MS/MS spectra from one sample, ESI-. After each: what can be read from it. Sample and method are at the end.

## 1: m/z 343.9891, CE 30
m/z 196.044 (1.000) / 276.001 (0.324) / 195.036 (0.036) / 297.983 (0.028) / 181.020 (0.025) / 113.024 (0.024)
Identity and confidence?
Ranked ion formulas (unconfirmed): C12H10NO7S2- (score 0.15, explains 92%).

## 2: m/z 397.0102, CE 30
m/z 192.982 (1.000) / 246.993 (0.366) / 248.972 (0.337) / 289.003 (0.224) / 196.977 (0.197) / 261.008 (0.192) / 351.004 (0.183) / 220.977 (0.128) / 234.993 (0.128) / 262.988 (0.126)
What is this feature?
Reads as metal adduct ion. Estimated probability 0.53.

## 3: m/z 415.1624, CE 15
m/z 415.161 (1.000) precursor / 113.024 (0.020) C5H5O3- / 175.025 (0.018) C6H7O6- / 368.976 (0.011) / 193.035 (0.010) C6H9O7- / 369.032 (0.010) / 239.092 (0.008) C12H15O5- / 398.100 (0.007) / 244.061 (0.007) / 369.975 (0.006)
What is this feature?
Tentative composition C19H27O10-. Estimated probability 0.65.

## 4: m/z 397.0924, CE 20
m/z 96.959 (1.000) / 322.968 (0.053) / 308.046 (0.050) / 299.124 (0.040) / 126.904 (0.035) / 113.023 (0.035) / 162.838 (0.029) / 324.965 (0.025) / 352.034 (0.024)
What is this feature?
Ranked ion formulas (unconfirmed): C13H21N2O10S- (score 0.29, explains 68%).

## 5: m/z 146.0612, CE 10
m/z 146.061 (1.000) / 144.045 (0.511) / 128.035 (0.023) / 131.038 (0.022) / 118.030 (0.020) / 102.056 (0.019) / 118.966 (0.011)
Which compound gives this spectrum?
Composition C9H8NO-; not identified further.

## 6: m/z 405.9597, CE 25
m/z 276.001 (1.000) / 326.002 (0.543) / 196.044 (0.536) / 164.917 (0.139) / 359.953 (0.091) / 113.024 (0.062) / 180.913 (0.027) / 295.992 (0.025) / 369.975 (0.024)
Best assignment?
Precursor loses SO3 to 326.002. By mass alone: 113.024 C5H5O3-.

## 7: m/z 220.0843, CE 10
m/z 220.084 (1.000) precursor / 100.004 (0.087) / 119.050 (0.044) / 148.955 (0.007) / 176.046 (0.006) C8H6N3O2- / 176.035 (0.005) / 192.030 (0.005)
Best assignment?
[M-H]- of C9H11N5O2; probably Isosepiapterin, CCC(=O)C1=Nc2c([nH]c(N)nc2=O)NC1 or a near isomer. This scan alone may not settle the call. Estimated probability 0.71.
Possible structures for C9H11N5O2 [M-H]- (probability): Isosepiapterin, CCC(=O)C1=Nc2c([nH]c(N)nc2=O)NC1: 0.20 | not listed: 0.80

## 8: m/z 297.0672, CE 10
m/z 297.066 (1.000) precursor / 135.031 (0.050) C5H3N4O- / 113.024 (0.017) C5H5O3- / 250.965 (0.012) / 175.025 (0.010) / 251.975 (0.009) / 279.071 (0.008) / 261.060 (0.006)
Annotation?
[M-H]- of C11H14N4O4S; probably 5'-Methylthioinosine, CSCC1OC(n2cnc3c(=O)[nH]cnc32)C(O)C1O or a near isomer. Estimated probability 0.74.
Possible structures for C11H14N4O4S [M-H]- (probability): 5'-Methylthioinosine, CSCC1OC(n2cnc3c(=O)[nH]cnc32)C(O)C1O: 0.43 | CSC1OC(Cn2cnc3c(=O)[nH]cnc32)C(O)C1O: 0.04 | not listed: 0.53

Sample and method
Study organism: Homo sapiens
Dataset: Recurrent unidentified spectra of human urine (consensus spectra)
